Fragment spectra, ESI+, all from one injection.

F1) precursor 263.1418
55.0352;49
56.0499;439 [C3H6N+]
56.9678;48
61.0110;104 [C2H5S+]
64.9779;56
84.9596;64
104.0527;1000 [C4H10NS+]
125.9053;77
131.0009;61
147.1746;58
Result: Likely formula C11H22N2O3S ([M+H]+, ion C11H23N2O3S+). Observed at 1.8 min.
Chance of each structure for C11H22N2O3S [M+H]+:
  methionylisoleucine, CCC(C)C(NC(=O)C(N)CCSC)C(=O)O: 0.30
  Met-Leu, CSCCC(N)C(=O)NC(CC(C)C)C(=O)O: 0.17
  not listed: 0.53

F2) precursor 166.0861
84.9597;479
102.9701;74
120.0806;1000 [C8H10N+]
121.0842;56
142.9667;193
Result: Likely Phenylalanine, NC(Cc1ccccc1)C(=O)O or a close isomer (C9H11NO2, [M+H]+). Likely class: Carboxylic acids and derivatives. Observed at 1.9 min.
Chance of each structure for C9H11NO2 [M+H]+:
  Phenylalanine, NC(Cc1ccccc1)C(=O)O: 0.42
  not listed: 0.58

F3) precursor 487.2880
70.0653;118 [C4H8N+]
72.0809;297 [C4H10N+]
83.0603;91 [C4H7N2+]
84.0444;394 [C4H6NO+]
86.0963;1000 [C5H12N+]
101.0705;107 [C4H9N2O+]
128.0816;392 [C5H10N3O+]
129.0658;272 [C5H9N2O2+]
146.0922;139 [C5H12N3O2+]
211.1182;124
231.1689;83
239.1133;173 [C10H15N4O3+]
240.0972;458 [C10H14N3O4+]
241.8587;80
257.1234;92 [C10H17N4O4+]
303.7443;92
440.5020;80
469.2789;229
Result: Likely formula C21H38N6O7 ([M+H]+, ion C21H39N6O7+). Likely class: Polypeptides. Observed at 2.2 min.
Chance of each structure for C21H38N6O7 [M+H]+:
  CC(C)CC(NC(=O)C(CCC(N)=O)NC(=O)C(N)CCC(N)=O)C(=O)NC(C(=O)O)C(C)C (in silico): 0.12
  not listed: 0.88

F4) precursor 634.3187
70.0653;643 [C4H8N+]
72.0810;400 [C4H10N+]
136.0750;44 [C8H10NO+]
141.1019;659 [C7H13N2O+]
169.0969;1000 [C8H13N2O2+]
170.1004;43
182.0806;153 [C9H12NO3+]
197.0919;129 [C9H13N2O3+]
212.1025;151 [C9H14N3O3+]
214.1188;461 [C9H16N3O3+]
240.1331;564 [C11H18N3O3+]
253.1175;142 [C12H17N2O4+]
266.1125;45 [C12H16N3O4+]
283.1403;46 [C12H19N4O4+]
311.1693;49 [C13H27O8+]
365.1804;46
421.2075;352 [C20H29N4O6+]
436.2175;49 [C20H30N5O6+]
Result: Likely formula C29H43N7O9 ([M+H]+, ion C29H44N7O9+). Likely class: Polypeptides. Observed at 2.3 min.
Chance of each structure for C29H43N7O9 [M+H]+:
  CC(NC(=O)C(C)NC(=O)C1CCCN1C(=O)C(CC(N)=O)NC(=O)C(N)C(C)C)C(=O)NC(Cc1ccc(O)cc1)C(=O)O (in silico): 0.17
  not listed: 0.83

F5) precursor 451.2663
70.0654;508 [C4H8N+]
72.0810;248 [C4H10N+]
84.0445;86 [C4H6NO+]
84.0808;113 [C5H10N+]
86.0964;275 [C5H12N+]
110.0710;204 [C5H8N3+]
112.0869;85 [C5H10N3+]
129.1020;299 [C6H13N2O+]
130.0497;68 [C5H8NO3+]
136.0755;1000 [C8H10NO+]
158.0919;95 [C6H12N3O2+]
175.1189;254 [C6H15N4O2+]
206.0909;90
271.1766;111 [C12H23N4O3+]
303.1441;261 [C15H19N4O3+]
338.1816;829 [C15H24N5O4+]
339.1868;71
451.2659;854 [precursor]
Result: [M+H]+ of C21H34N6O5; a weak lead is tyrosylisoleucylarginine, CCC(C)C(NC(=O)C(N)Cc1ccc(O)cc1)C(=O)NC(CCCN=C(N)N)C(=O)O or something close to it. Likely class: Polypeptides. Observed at 2.3 min.

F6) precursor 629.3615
84.0444;266 [C4H6NO+]
86.0964;1000 [C5H12N+]
101.0708;295 [C4H9N2O+]
128.0812;82 [C5H10N3O+]
129.0657;221 [C5H9N2O2+]
131.1177;359 [C6H15N2O+]
132.1017;112 [C6H14NO2+]
146.0918;93 [C5H12N3O2+]
197.1288;84 [C10H17N2O2+]
212.1028;77 [C9H14N3O3+]
225.1235;153 [C11H17N2O3+]
239.1136;112 [C10H15N4O3+]
240.0976;368 [C10H14N3O4+]
242.1495;430 [C11H20N3O3+]
243.1332;103 [C11H19N2O4+]
257.1239;179 [C10H17N4O4+]
370.2080;286
371.1916;96 [C16H27N4O6+]
Result: Likely formula C27H48N8O9 ([M+H]+, ion C27H49N8O9+). Likely class: Polypeptides. Observed at 2.3 min.

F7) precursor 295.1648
55.0546;61 [C4H7+]
71.8773;41
72.0810;1000 [C4H10N+]
84.0807;91 [C5H10N+]
86.0965;259 [C5H12N+]
106.0232;47
120.0800;50 [C8H10N+]
136.0755;477 [C8H10NO+]
137.0591;77 [C8H9O2+]
179.0699;551 [C10H11O3+]
196.0965;947 [C10H14NO3+]
Result: [M+H]+ of C15H22N2O4; a weak lead is COC(=O)C(Cc1ccc(O)cc1)NC(=O)C(N)C(C)C or something close to it. Likely class: Carboxylic acids and derivatives. Observed at 2.3 min.
Chance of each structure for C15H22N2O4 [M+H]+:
  COC(=O)C(Cc1ccc(O)cc1)NC(=O)C(N)C(C)C: 0.54
  not listed: 0.46

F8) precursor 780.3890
86.0965;1000 [C5H12N+]
87.0555;75 [C3H7N2O+]
115.0868;80 [C5H11N2O+]
143.0813;158 [C6H11N2O2+]
157.1326;102 [C8H17N2O+]
169.0974;162 [C8H13N2O2+]
184.0725;54
185.0553;57 [C7H9N2O4+]
202.0819;247 [C7H12N3O4+]
212.1016;80
228.1345;143 [C10H18N3O3+]
230.1133;80 [C9H16N3O4+]
255.1077;53
256.0913;55
256.1648;52 [C12H22N3O3+]
273.1199;85
283.1405;78
774.2738;50
Result: Best ion formula, uncertain: C34H54N9O12+. Observed at 2.5 min.

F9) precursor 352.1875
55.0544;82 [C4H7+]
70.0654;465 [C4H8N+]
72.0809;831 [C4H10N+]
86.0964;452 [C5H12N+]
120.0805;156 [C8H10N+]
129.1021;113 [C6H13N2O+]
136.0752;775 [C8H10NO+]
140.0681;104
141.1027;81 [C7H13N2O+]
148.0762;87 [C9H10NO+]
150.0526;147
154.0834;481
159.1128;389 [C7H15N2O2+]
166.0860;191 [C9H12NO2+]
187.1069;156 [C8H15N2O3+]
239.1369;1000
253.1180;119 [C12H17N2O4+]
317.7698;97
Result: The ion is C17H26N3O5+. Likely class: Polypeptides. Observed at 2.5 min.

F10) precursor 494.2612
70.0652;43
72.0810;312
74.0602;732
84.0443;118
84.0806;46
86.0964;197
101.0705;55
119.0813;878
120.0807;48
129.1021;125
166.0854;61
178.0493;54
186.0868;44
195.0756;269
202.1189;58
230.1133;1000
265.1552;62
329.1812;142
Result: By mass alone: 129.1021 C6H13N2O+, 119.0813 C4H11N2O2+, 101.0705 C4H9N2O+, 86.0964 C5H12N+, 84.0443 C4H6NO+, 74.0602 C3H8NO+, 72.0810 C4H10N+. Commonly read as 86.0964 (leucine or isoleucine immonium), though other structures fit. Formula: undetermined. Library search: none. Observed at 2.6 min.

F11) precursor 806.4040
70.0653;1000 [C4H8N+]
86.0964;814 [C5H12N+]
87.0551;72 [C3H7N2O+]
115.0864;90 [C5H11N2O+]
141.1021;499 [C7H13N2O+]
157.0970;186 [C7H13N2O2+]
169.0969;774 [C8H13N2O2+]
174.0860;63
182.0808;71 [C9H12NO3+]
185.0916;249 [C8H13N2O3+]
202.0818;279 [C7H12N3O4+]
228.1339;75 [C10H18N3O3+]
253.1188;76
256.1653;61 [C12H22N3O3+]
344.1569;75
350.1706;678
437.1992;172
457.2384;193
Result: Best ion formula, uncertain: C36H56N9O12+. Observed at 2.6 min.

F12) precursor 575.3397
70.0654;73 [C4H8N+]
72.0809;45 [C4H10N+]
84.0444;41 [C4H6NO+]
84.0808;55 [C5H10N+]
86.0964;1000 [C5H12N+]
101.0708;88 [C4H9N2O+]
129.1025;46 [C6H13N2O+]
131.1181;67 [C6H15N2O+]
187.1439;133 [C9H19N2O2+]
197.1279;61 [C10H17N2O2+]
213.0870;61 [C9H13N2O4+]
215.1387;144 [C10H19N2O3+]
230.1128;338 [C9H16N3O4+]
231.0970;64 [C9H15N2O5+]
242.1502;141 [C11H20N3O3+]
248.1230;69 [C9H18N3O5+]
310.2116;84 [C16H28N3O3+]
329.0059;43
Result: Likely formula C25H46N6O9 ([M+H]+, ion C25H47N6O9+). Observed at 2.6 min.
Chance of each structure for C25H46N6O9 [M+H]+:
  CCC(C)C(N)C(=O)NC(C(=O)NC(CC(C)C)C(=O)NC(C(=O)NC(CCC(N)=O)C(=O)O)C(C)O)C(C)O: 0.05
  CC(C)CC(N)C(=O)NC(C(=O)NC(CC(C)C)C(=O)NC(CCC(N)=O)C(=O)NC(C(=O)O)C(C)O)C(C)O (in silico): 0.05
  not listed: 0.90

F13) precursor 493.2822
70.0653;471 [C4H8N+]
72.0809;307 [C4H10N+]
84.0442;96 [C4H6NO+]
84.0807;402 [C5H10N+]
86.0966;558 [C5H12N+]
98.0968;109 [C6H12N+]
100.0755;71 [C5H10NO+]
112.1120;83 [C7H14N+]
119.0491;159 [C8H7O+]
120.0564;127
120.0808;284 [C8H10N+]
129.1019;353 [C6H13N2O+]
155.1175;598 [C8H15N2O+]
251.0705;305 [C16H11O3+]
265.0851;710 [C17H13O3+]
329.9737;77
464.2528;115 [C27H34N3O4+]
493.2814;1000 [precursor]
Result: Best ion formula, uncertain: C28H37N4O4+. Observed at 2.6 min.
Chance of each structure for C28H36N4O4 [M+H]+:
  O=C1C2c3cc(ccc3OC2c2ccc(O)cc2)C2CC(O)=NCCCN1CCCCNCCCN2: 0.21
  not listed: 0.79

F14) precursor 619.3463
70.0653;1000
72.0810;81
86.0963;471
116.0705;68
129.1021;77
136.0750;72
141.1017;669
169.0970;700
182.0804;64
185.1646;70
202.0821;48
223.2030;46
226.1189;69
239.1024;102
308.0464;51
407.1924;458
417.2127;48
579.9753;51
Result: By mass alone: 169.0970 C8H13N2O2+, 129.1021 C6H13N2O+, 116.0705 C5H10NO2+, 86.0963 C5H12N+, 72.0810 C4H10N+, 70.0653 C4H8N+. Commonly read as 86.0963 (leucine or isoleucine immonium), 70.0653 (proline immonium), though other structures fit. Formula: undetermined. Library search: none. Observed at 2.6 min.

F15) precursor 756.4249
70.0654;534 [C4H8N+]
72.0811;76 [C4H10N+]
86.0964;1000 [C5H12N+]
101.0707;497 [C4H9N2O+]
131.0814;84 [C5H11N2O2+]
131.1178;160 [C6H15N2O+]
157.0975;86 [C7H13N2O2+]
167.0811;106 [C8H11N2O2+]
185.0920;125 [C8H13N2O3+]
191.1518;70
209.0931;115
242.1492;530 [C11H20N3O3+]
256.1282;106 [C11H18N3O4+]
257.1257;78 [C11H13N8+]
340.6933;73
370.2051;91
387.2237;370
Result: Best ion formula, uncertain: C33H58N9O11+. Likely class: Polypeptides. Observed at 2.7 min.

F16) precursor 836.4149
70.0653;833 [C4H8N+]
86.0964;1000 [C5H12N+]
116.0706;167 [C5H10NO2+]
141.1019;736 [C7H13N2O+]
143.0813;145 [C6H11N2O2+]
161.0919;158 [C6H13N2O3+]
169.0970;878 [C8H13N2O2+]
182.0807;226 [C9H12NO3+]
189.0869;179 [C7H13N2O4+]
195.0760;152 [C9H11N2O3+]
212.1028;187 [C9H14N3O3+]
228.1348;146 [C10H18N3O3+]
240.1332;366 [C11H18N3O3+]
253.1182;118 [C12H17N2O4+]
266.1130;129 [C12H16N3O4+]
283.1390;75
284.1601;157 [C13H22N3O4+]
421.2079;460
Result: Likely formula C37H57N9O13 ([M+H]+, ion C37H58N9O13+). Likely class: Carboxylic acids and derivatives. Observed at 2.7 min.
Chance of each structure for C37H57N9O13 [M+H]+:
  CC(C)CC(NC(=O)C(NC(=O)C(N)CO)C(C)O)C(=O)NC(CC(N)=O)C(=O)N1CCCC1C(=O)NC(C)C(=O)NC(C)C(=O)NC(Cc1ccc(O)cc1)C(=O)O (in silico): 0.17
  not listed: 0.83

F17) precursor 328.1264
70.0653;88 [C4H8N+]
72.0810;106 [C4H10N+]
86.0965;448 [C5H12N+]
90.8810;59
209.9482;73
328.1259;1000 [precursor]
Result: [M+Na]+ of C15H19N3O4; a weak lead is COC(=O)C(Cc1c[nH]c2ccccc12)NC(=O)C(N)CO or something close to it. Likely class: Carboxylic acids and derivatives. This ion alone may not settle the call. Observed at 2.8 min.

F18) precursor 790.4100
70.0653;913 [C4H8N+]
72.0809;310 [C4H10N+]
86.0964;1000 [C5H12N+]
115.0865;201 [C5H11N2O+]
120.0805;217 [C8H10N+]
141.1017;672 [C7H13N2O+]
143.0811;236 [C6H11N2O2+]
169.0968;884 [C8H13N2O2+]
169.1332;245 [C9H17N2O+]
182.0815;76 [C9H12NO3+]
195.0760;104 [C9H11N2O3+]
197.1288;84 [C10H17N2O2+]
212.1026;261 [C9H14N3O3+]
228.1345;227 [C10H18N3O3+]
240.1337;373 [C11H18N3O3+]
253.1166;192 [C10H15N5O3+•]
311.1682;74
421.2057;313 [C19H33O10+]
Result: Best ion formula, uncertain: C36H56N9O11+. Observed at 2.8 min.

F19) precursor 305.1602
70.0653;1000 [C4H8N+]
86.0963;147 [C5H12N+]
112.0866;315 [C5H10N3+]
167.8387;49
Result: Best ion formula, uncertain: C15H21N4O3+. Observed at 2.8 min.
Chance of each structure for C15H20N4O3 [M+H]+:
  COc1cc(C=CC(=O)NC2CCCN2C(=N)N)ccc1O (in silico): 0.13
  not listed: 0.87

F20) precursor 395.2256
70.0655;47 [C4H8N+]
72.0809;221 [C4H10N+]
86.0964;189 [C5H12N+]
129.1022;40 [C6H13N2O+]
136.0754;737 [C8H10NO+]
137.0785;74
151.0479;60 [C5H8N2NaO2+]
152.0316;125 [C5H7NNaO3+]
169.0581;274 [C5H10N2NaO3+]
179.0423;132 [C6H8N2NaO3+]
235.1431;313 [C13H19N2O2+]
236.1463;140
263.1385;58 [C14H19N2O3+]
264.1316;43 [C11H19N3NaO3+]
282.1420;946 [C11H21N3NaO4+]
283.1473;51
395.2256;1000 [precursor]
Result: Likely formula C17H32N4O5 ([M+Na]+, ion C17H32N4NaO5+). Observed at 2.8 min.

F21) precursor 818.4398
70.0653;476 [C4H8N+]
84.0444;150 [C4H6NO+]
86.0964;490 [C5H12N+]
101.0708;327 [C4H9N2O+]
136.0753;1000 [C8H10NO+]
147.0432;47 [C9H7O2+]
181.0969;345 [C9H13N2O2+]
183.1486;582 [C10H19N2O+]
189.1227;44 [C8H17N2O3+]
199.1814;55
209.0917;60 [C10H13N2O3+]
211.1440;400 [C11H19N2O2+]
212.1463;43
257.1220;54 [C9H21O8+]
275.1024;155 [C14H15N2O4+]
292.1281;370 [C14H18N3O4+]
399.2615;270 [C20H31N8O+]
420.1880;56
Result: Best ion formula, uncertain: C38H60N9O11+. Observed at 2.8 min.

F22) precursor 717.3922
70.0653;1000 [C4H8N+]
72.0808;188 [C4H10N+]
84.0442;40 [C4H6NO+]
84.0806;40 [C5H10N+]
86.0963;338 [C5H12N+]
115.0864;360 [C5H11N2O+]
120.0802;53 [C8H10N+]
166.0856;60 [C9H12NO2+]
185.1644;160 [C10H21N2O+]
198.1234;185 [C9H16N3O2+]
226.0825;52
226.1182;804 [C10H16N3O3+]
263.1024;47 [C13H15N2O4+]
340.1614;92 [C14H22N5O5+]
416.1914;41
470.8477;42
488.2103;50 [C18H30N7O9+]
505.2405;331
Result: Best ion formula, uncertain: C34H53N8O9+. Observed at 2.9 min.

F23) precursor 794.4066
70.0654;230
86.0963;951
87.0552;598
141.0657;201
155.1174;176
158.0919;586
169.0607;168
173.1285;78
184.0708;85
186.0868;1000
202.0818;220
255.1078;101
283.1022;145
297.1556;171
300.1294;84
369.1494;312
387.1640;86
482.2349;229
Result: By mass alone: 173.1285 C8H17N2O2+, 169.0607 C7H9N2O3+, 158.0919 C6H12N3O2+, 155.1174 C8H15N2O+, 141.0657 C6H9N2O2+, 87.0552 C3H7N2O+, 86.0963 C5H12N+, 70.0654 C4H8N+. Commonly read as 70.0654 (proline immonium), though other structures fit. Formula: undetermined. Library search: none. Observed at 2.9 min.

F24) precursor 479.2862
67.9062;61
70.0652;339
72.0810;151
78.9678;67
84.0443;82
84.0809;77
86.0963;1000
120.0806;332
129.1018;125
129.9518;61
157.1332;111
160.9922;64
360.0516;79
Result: By mass alone: 157.1332 C8H17N2O+, 129.1018 C6H13N2O+, 120.0806 C8H10N+, 86.0963 C5H12N+, 84.0809 C5H10N+, 84.0443 C4H6NO+, 72.0810 C4H10N+, 70.0652 C4H8N+. Commonly read as 120.0806 (phenylalanine immonium), 86.0963 (leucine or isoleucine immonium), 70.0652 (proline immonium), though other structures fit. Formula candidates: C25H43N4OS2+ (80% of fragment height). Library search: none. Observed at 2.9 min.

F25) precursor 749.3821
70.0653;980 [C4H8N+]
72.0808;1000 [C4H10N+]
74.0602;131 [C3H8NO+]
141.1018;660 [C7H13N2O+]
157.0968;252 [C7H13N2O2+]
166.0855;312 [C9H12NO2+]
169.0967;828 [C8H13N2O2+]
173.0918;106 [C7H13N2O3+]
183.1123;94 [C9H15N2O2+]
185.0918;240 [C8H13N2O3+]
187.1078;111 [C8H15N2O3+]
228.1338;84 [C10H18N3O3+]
244.1285;94 [C10H18N3O4+]
256.1281;92 [C11H18N3O4+]
267.1337;306 [C13H19N2O4+]
270.1441;234 [C12H20N3O4+]
315.1645;105 [C12H27O9+]
435.2231;452
Result: Likely formula C34H52N8O11 ([M+H]+, ion C34H53N8O11+). Likely class: Polypeptides. Observed at 2.9 min.

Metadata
Species: Rattus
Mass spectrometer: Q Exactive
Preparation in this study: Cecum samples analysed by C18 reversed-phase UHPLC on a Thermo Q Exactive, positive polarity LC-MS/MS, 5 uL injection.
Material: cecum
Method: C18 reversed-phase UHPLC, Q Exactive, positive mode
Data set: SEED - Rat Cecum
Tags: SEED, CMI, rat, cecum
